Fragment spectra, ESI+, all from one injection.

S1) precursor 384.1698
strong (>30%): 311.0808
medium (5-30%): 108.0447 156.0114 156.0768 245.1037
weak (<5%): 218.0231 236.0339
No confident formula. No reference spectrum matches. RT = 7.8 min

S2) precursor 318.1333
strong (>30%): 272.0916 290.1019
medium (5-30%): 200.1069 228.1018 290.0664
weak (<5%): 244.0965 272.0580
Likely formula C17H19NO5 ([M+H]+, ion C17H20NO5+). RT = 7.9 min.
Fragment ions: 200.1069 = C13H14NO+ | 228.1018 = C14H14NO2+ (loss of C3H6O3) | 272.0916 = C15H14NO4+ (loss of C2H6O) | 290.1019 = C15H16NO5+ (loss of C2H4)

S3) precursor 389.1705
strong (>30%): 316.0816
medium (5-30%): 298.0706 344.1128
Tentative composition C20H25N2O6+. RT = 7.8 min.
Fragment ions: 316.0816 = C16H14NO6+ (loss of C4H11N) | 344.1128 = C18H18NO6+ (loss of C2H7N)

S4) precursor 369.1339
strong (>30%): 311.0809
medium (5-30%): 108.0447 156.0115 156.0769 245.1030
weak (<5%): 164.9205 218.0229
No confident formula. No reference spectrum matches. RT = 7.8 min

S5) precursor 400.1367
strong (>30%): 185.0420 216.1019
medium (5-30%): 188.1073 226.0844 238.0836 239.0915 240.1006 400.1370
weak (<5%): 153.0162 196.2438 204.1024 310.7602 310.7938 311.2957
Likely formula C19H23NO7 ([M+Na]+, ion C19H23NNaO7+). RT = 8.0 min.
Fragment ions: 185.0420 = C6H10NaO5+ | 188.1073 = C12H14NO+ | 216.1019 = C13H14NO2+ | 226.0844 = C12H13NNaO2+ | 238.0836 = C13H13NNaO2+ | 239.0915 = C12H15O5+ | 240.1006 = C13H15NNaO2+ | 400.1370 = precursor

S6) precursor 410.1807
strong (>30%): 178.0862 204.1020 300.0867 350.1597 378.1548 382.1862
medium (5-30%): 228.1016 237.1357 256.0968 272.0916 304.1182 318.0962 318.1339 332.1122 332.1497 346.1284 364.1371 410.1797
Likely formula C20H27NO8 ([M+H]+, ion C20H28NO8+). RT = 7.8 min.
Fragment ions: 178.0862 = C10H12NO2+ | 204.1020 = C12H14NO2+ | 228.1016 = C14H14NO2+ | 237.1357 = C13H19NO3+• | 304.1182 = C16H18NO5+ | 318.1339 = C17H20NO5+ (loss of C3H8O3) | 332.1497 = C18H22NO5+ (loss of C2H6O3) | 346.1284 = C18H20NO6+ (loss of C2H8O2) | 350.1597 = C18H24NO6+ (loss of C2H4O2) | 378.1548 = C19H24NO7+ (loss of CH4O) | 382.1862 = C19H28NO7+ (loss of CO) | 410.1797 = precursor

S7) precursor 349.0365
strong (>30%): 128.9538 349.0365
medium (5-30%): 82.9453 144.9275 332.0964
Composition C12H14KN4O4S+; not identified further. Another ion of the same compound would help confirm this. RT = 7.8 min

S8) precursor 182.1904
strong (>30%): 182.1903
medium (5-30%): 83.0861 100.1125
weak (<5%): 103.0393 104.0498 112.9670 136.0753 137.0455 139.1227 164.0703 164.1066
Tentative composition C12H24N+. The call may need more than this one scan. RT = 8.2 min.
Fragment ions: 83.0861 = C6H11+ (loss of C6H13N) | 100.1125 = C6H14N+ (loss of C6H10) | 182.1903 = precursor

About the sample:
MS platform: Q Exactive
Preparation in this study: PPL solid-phase extracts of seawater, native spray infusion with iron addition, Q Exactive mass spectrometer.
Run type: pooled QC
Method: native spray with iron addition, Q Exactive
Title: CCE 2017 Functional Metabolomics (Native Spray - Iron Addition)
Tags: DOM, Ocean, Siderophores
